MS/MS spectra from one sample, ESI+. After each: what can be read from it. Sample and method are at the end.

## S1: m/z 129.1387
129.139 : 189 [C7H17N2+ precursor] / 125.961 : 93 / 112.112 : 406 [C7H14N+ loss of NH3] / 107.001 : 94 / 102.022 : 93 / 97.008 : 87 / 87.004 : 144 / 84.081 : 999 [C5H10N+ loss of C2H7N] / 84.044 : 294 / 72.081 : 167 [C4H10N+ loss of C3H7N]
Likely formula C7H16N2 ([M+H]+, ion C7H17N2+). Retention time: 0.3 min.
Possible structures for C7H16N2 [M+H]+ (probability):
- 3-pyrrolidin-1-ylpropan-1-amine, NCCCN1CCCC1, p=0.13
- 1,5-diazonane, C1CCNCCCNC1, p=0.05
- something else, p=0.82

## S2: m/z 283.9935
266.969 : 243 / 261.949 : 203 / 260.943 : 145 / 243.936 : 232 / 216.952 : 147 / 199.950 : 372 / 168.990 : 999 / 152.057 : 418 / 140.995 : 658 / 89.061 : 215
Tentative composition C3H12NO10P2+. Another ion of the same compound would help confirm this. Some main peaks are unassigned, so the spectrum may be mixed. Retention time: 1.6 min.

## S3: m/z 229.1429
186.109 : 141 / 184.046 : 244 / 169.123 : 227 [C10H17O2+ loss of C2H4O2] / 153.091 : 260 [C9H13O2+ loss of C3H8O2] / 148.114 : 149 / 127.033 : 358 / 121.090 : 310 / 109.065 : 259 [C7H9O+ loss of C5H12O3] / 99.044 : 999 [C5H7O2+ loss of C7H14O2] / 95.049 : 593 [C6H7O+ loss of C6H14O3]
Tentative composition C12H21O4+. Retention time: 2.0 min.

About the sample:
Species: Mus musculus
Instrument: Q-Exactive
Preparation in this study: Small molecules extracted from mouse lung tissue; positive mode LC-MS/MS on a Q-Exactive.
Sample: setting: In chamber; method: positive mode LC-MS/MS, Q-Exactive; genotype: LDLR knockout; medium: high-fat diet; latitude and longitude as deposited: 32.84 N, 117.26 W; material: lung tissue; time: 4 weeks; treatment: intermittent hypoxia/hypercapnia (IHH)
Study: Mouse Lung Tissue Extract
